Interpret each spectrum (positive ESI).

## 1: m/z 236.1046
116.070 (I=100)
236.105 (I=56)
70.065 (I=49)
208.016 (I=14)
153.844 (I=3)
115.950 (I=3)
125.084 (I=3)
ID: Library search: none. Formula: undetermined. By mass alone: 116.070 C5H10NO2+, 70.065 C4H8N+. Possible markers: 70.065 (proline immonium). It comes off at 523 s.

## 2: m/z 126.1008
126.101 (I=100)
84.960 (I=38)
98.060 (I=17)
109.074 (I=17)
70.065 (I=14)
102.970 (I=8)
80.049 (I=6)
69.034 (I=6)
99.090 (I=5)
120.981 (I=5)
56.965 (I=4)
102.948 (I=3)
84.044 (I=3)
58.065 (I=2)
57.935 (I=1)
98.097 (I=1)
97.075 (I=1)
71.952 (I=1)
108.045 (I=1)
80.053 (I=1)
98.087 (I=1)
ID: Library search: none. Formula: undetermined. Precursor loses NH3 to 109.074, HCN to 99.090. By mass alone: 80.049 C5H6N+, 70.065 C4H8N+. Possible markers: 70.065 (proline immonium). It comes off at 523 s.

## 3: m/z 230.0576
170.037 (I=100) "C8H9ClNO+ (loss of C2H4O2)"
171.021 (I=25) "C8H8ClO2+ (loss of C2H5NO)"
213.031 (I=20) "C10H10ClO3+ (loss of NH3)"
230.057 (I=8) "precursor"
181.005 (I=8) "C9H6ClO2+ (loss of CH7NO)"
153.010 (I=4)
134.060 (I=3)
135.067 (I=2)
ID: Tentatively methyl (2S)-2-amino-3-(3-chloro-4-hydroxyphenyl)propanoate, COC(=O)C(N)Cc1ccc(O)c(Cl)c1 or a related isomer (C10H12ClNO3, [M+H]+). Likely class: Carboxylic acids and derivatives. It comes off at 514 s.
Structure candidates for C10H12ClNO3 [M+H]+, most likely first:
- 0.41 methyl (2S)-2-amino-3-(3-chloro-4-hydroxyphenyl)propanoate, COC(=O)C(N)Cc1ccc(O)c(Cl)c1
- 0.59 not listed

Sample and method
Sample origin: Homo sapiens
Material: serum
Method: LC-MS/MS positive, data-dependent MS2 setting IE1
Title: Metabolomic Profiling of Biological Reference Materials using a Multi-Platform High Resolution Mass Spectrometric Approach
Keywords: Metabolomics, Biofluid
MassIVE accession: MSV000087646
